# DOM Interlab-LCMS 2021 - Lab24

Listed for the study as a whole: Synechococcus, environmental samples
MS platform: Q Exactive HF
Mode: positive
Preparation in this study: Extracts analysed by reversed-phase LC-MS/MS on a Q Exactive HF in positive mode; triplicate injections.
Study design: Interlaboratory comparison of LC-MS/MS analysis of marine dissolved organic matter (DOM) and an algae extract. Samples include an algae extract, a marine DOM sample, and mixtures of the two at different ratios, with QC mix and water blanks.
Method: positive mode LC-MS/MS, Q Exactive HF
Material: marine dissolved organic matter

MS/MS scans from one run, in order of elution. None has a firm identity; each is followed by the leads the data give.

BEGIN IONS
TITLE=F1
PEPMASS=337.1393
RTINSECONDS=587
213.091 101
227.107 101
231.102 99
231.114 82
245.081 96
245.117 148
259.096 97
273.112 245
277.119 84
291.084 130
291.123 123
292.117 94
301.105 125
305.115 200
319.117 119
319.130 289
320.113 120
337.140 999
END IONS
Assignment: C16H21N2O6+; most likely C16H20N2O6 as [M+H]+. No structure assigned. A better scan would help confirm this. (p = 0.72).
Peak formulas, by exact mass: 213.091 = C14H13O2+; 227.107 = C15H15O2+; 231.102 = C14H15O3+; 231.114 = C13H15N2O2+; 245.081 = C14H13O4+ (loss of C2H8N2O2); 245.117 = C15H17O3+ (loss of CH4N2O3); 277.119 = C14H17N2O4+ (loss of C2H4O2); 319.130 = C16H19N2O5+ (loss of H2O); 320.113 = C16H18NO6+ (loss of NH3); 337.140 = C16H21N2O6+ (precursor)

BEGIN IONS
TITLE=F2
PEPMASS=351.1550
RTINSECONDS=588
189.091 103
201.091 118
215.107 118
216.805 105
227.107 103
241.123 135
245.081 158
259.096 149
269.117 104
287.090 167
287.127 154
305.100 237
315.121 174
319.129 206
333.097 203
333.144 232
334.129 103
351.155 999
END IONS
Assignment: Ion formula probably C17H23N2O6+. Another ion of the same compound would help confirm this. (p = 0.51).
Peak formulas, by exact mass: 189.091 = C12H13O2+; 201.091 = C13H13O2+; 215.107 = C14H15O2+; 227.107 = C15H15O2+; 241.123 = C16H17O2+; 245.081 = C14H13O4+; 259.096 = C15H15O4+ (loss of C2H8N2O2); 319.129 = C16H19N2O5+ (loss of CH4O); 333.144 = C17H21N2O5+ (loss of H2O); 334.129 = C17H20NO6+ (loss of NH3); 351.155 = C17H23N2O6+ (precursor)

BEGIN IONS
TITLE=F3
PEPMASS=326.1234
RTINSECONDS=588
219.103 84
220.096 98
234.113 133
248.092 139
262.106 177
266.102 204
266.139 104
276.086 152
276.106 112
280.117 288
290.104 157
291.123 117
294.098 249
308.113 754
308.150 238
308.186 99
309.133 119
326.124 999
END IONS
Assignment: C15H20NO7+; most likely C15H19NO7 as [M+H]+. No structure assigned. (p = 0.88).
Peak formulas, by exact mass: 219.103 = C13H15O3+; 220.096 = C12H14NO3+; 234.113 = C13H16NO3+ (loss of C2H4O4); 248.092 = C13H14NO4+ (loss of C2H6O3); 266.102 = C13H16NO5+ (loss of C2H4O2); 276.086 = C14H14NO5+ (loss of CH6O2); 294.098 = C14H16NO6+ (loss of CH4O); 308.113 = C15H18NO6+ (loss of H2O); 326.124 = C15H20NO7+ (precursor)

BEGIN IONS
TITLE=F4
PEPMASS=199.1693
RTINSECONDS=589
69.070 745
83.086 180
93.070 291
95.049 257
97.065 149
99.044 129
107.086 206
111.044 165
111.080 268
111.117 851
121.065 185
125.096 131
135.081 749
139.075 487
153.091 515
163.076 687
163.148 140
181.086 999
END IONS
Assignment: C12H23O2+; most likely C12H22O2 as [M+H]+. No structure assigned.

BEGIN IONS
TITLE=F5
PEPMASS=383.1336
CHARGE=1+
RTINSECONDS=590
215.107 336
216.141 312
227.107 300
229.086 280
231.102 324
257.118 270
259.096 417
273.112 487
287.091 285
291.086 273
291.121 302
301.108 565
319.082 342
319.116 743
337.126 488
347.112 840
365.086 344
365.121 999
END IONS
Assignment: C18H23O9+; most likely C18H22O9 as [M+H]+. No structure assigned. (p = 0.95).
Peak formulas, by exact mass: 215.107 = C14H15O2+; 227.107 = C15H15O2+; 229.086 = C14H13O3+; 231.102 = C14H15O3+; 257.118 = C16H17O3+; 259.096 = C15H15O4+; 273.112 = C16H17O4+; 287.091 = C16H15O5+ (loss of C2H8O4); 291.086 = C15H15O6+ (loss of C3H8O3); 301.108 = C17H17O5+ (loss of CH6O4); 319.082 = C16H15O7+ (loss of C2H8O2)

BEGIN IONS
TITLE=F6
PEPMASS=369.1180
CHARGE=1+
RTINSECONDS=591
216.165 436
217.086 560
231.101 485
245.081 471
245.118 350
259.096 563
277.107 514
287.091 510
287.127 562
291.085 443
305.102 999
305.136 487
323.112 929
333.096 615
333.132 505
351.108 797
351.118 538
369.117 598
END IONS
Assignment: C17H21O9+; most likely C17H20O9 as [M+H]+. No structure assigned. (p = 0.77).
Peak formulas, by exact mass: 217.086 = C13H13O3+; 231.101 = C14H15O3+; 245.081 = C14H13O4+; 245.118 = C15H17O3+; 259.096 = C15H15O4+; 277.107 = C15H17O5+ (loss of C2H4O4); 287.091 = C16H15O5+ (loss of CH6O4); 305.102 = C16H17O6+ (loss of CH2O2 + H2O); 351.108 = C17H19O8+ (loss of H2O); 369.117 = C17H21O9+ (precursor)

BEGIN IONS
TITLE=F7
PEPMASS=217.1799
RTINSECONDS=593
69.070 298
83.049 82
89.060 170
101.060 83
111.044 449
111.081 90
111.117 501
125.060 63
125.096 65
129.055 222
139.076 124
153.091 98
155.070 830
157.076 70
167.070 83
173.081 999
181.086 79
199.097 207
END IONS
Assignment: C12H25O3+; most likely C12H24O3 as [M+H]+. No structure assigned.

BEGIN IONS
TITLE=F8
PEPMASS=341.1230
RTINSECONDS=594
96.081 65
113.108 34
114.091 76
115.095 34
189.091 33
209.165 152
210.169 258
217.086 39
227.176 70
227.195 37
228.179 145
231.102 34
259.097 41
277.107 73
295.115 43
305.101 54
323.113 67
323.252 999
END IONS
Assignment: Composition C16H21O8+; not identified further. A better scan would help confirm this. Some main peaks are unassigned, so the spectrum may be mixed.

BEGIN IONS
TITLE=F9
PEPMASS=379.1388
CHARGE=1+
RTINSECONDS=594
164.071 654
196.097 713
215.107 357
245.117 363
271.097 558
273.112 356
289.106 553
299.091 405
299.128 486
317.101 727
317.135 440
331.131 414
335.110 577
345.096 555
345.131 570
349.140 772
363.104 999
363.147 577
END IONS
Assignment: C19H23O8+; most likely C19H22O8 as [M+H]+. No structure assigned. A better scan would help confirm this. (p = 0.80).
Peak formulas, by exact mass: 215.107 = C14H15O2+; 245.117 = C15H17O3+; 271.097 = C16H15O4+; 273.112 = C16H17O4+; 299.091 = C17H15O5+ (loss of C2H8O3); 299.128 = C18H19O4+ (loss of CH4O4)

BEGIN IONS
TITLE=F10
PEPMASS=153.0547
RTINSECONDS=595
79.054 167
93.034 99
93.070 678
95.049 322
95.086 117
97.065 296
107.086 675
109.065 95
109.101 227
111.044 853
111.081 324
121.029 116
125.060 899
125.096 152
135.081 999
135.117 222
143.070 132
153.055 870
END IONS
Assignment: Composition C8H9O3+; not identified further. (p = 1.00).
Peak formulas, by exact mass: 79.054 = C6H7+ (loss of C2H2O3); 93.034 = C6H5O+ (loss of C2H4O2); 95.049 = C6H7O+ (loss of C2H2O2); 97.065 = C6H9O+ (loss of C2O2); 109.065 = C7H9O+ (loss of CO2); 111.044 = C6H7O2+ (loss of C2H2O); 121.029 = C7H5O2+ (loss of CH4O); 125.060 = C7H9O2+ (loss of CO); 153.055 = C8H9O3+ (precursor)

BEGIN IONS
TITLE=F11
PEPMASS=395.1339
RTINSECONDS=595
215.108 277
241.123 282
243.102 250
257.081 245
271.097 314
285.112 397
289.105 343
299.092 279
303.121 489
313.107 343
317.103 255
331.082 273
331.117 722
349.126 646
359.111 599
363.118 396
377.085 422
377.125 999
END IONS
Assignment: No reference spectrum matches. No confident formula. Mass differences fit CH2O2 + H2O to 331.117.

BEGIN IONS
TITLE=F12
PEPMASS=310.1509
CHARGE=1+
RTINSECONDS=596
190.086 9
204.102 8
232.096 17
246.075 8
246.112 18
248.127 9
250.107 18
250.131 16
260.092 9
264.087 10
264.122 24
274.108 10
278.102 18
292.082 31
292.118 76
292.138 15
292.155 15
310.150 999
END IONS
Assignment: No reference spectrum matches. No confident formula. Mass differences fit C2H4O2 to 250.131.

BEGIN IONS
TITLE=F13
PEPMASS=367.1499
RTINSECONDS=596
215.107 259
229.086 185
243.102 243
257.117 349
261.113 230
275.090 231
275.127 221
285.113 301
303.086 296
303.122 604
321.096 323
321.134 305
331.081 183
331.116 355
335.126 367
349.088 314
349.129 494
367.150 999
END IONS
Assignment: Ion formula probably C17H23N2O7+. Another ion of the same compound would help confirm this. (p = 0.65).
Peak formulas, by exact mass: 215.107 = C14H15O2+; 229.086 = C14H13O3+; 243.102 = C15H15O3+; 257.117 = C16H17O3+; 261.113 = C15H17O4+; 303.086 = C16H15O6+ (loss of CH8N2O); 321.096 = C16H17O7+ (loss of CH6N2); 367.150 = C17H23N2O7+ (precursor)

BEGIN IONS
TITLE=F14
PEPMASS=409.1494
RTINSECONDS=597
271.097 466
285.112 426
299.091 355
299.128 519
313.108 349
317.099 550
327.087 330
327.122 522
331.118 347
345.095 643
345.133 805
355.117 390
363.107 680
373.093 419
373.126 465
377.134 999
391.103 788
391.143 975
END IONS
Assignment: Ion formula probably C20H25O9+. Class: Prenol lipids. (p = 0.85).
Peak formulas, by exact mass: 271.097 = C16H15O4+; 285.112 = C17H17O4+; 299.091 = C17H15O5+; 299.128 = C18H19O4+; 313.108 = C18H17O5+ (loss of C2H8O4); 327.087 = C18H15O6+ (loss of C2H10O3); 331.118 = C18H19O6+ (loss of C2H6O3); 345.133 = C19H21O6+ (loss of CH2O2 + H2O); 355.117 = C20H19O6+ (loss of 3 H2O)

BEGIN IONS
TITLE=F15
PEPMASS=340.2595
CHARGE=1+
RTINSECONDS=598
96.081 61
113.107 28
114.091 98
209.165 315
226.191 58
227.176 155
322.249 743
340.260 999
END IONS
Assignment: Likely O=C1CCCCCNC(=O)CCCCCNC(=O)CCCCCN1 (C18H33N3O3, [M+H]+). Class: Lactams. (p = 0.74).
Peak formulas, by exact mass: 96.081 = C6H10N+; 114.091 = C6H12NO+; 209.165 = C12H21N2O+; 226.191 = C12H24N3O+; 227.176 = C12H23N2O2+; 322.249 = C18H32N3O2+ (loss of H2O); 340.260 = C18H34N3O3+ (precursor)
Structure candidates for C18H33N3O3 [M+H]+, most likely first: O=C1CCCCCNC(=O)CCCCCNC(=O)CCCCCN1, p=0.74; other, p=0.26
